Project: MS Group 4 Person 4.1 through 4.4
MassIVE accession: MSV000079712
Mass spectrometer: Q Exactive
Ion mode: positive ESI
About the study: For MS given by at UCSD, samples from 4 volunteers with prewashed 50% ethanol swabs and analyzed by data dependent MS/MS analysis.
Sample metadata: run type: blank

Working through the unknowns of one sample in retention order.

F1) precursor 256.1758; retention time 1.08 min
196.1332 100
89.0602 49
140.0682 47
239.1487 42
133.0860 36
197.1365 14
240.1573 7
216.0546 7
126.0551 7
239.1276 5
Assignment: Best ion formula, uncertain: C10H26NO6+. Another ion of the same compound would help confirm this. Some main peaks are unassigned, so the spectrum may be mixed.

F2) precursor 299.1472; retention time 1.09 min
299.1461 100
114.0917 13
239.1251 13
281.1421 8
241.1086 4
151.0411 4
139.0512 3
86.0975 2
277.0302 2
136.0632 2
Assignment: Fragments with one fitting formula: 114.0917 C6H12NO+. Formula: undetermined. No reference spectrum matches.

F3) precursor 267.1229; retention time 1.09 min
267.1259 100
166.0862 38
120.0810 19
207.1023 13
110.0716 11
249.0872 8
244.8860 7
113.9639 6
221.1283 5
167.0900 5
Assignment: Losses from the precursor: C2H4O2 to 207.1023. Fragments with one fitting formula: 120.0810 C8H10N+. Formula: undetermined. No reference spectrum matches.
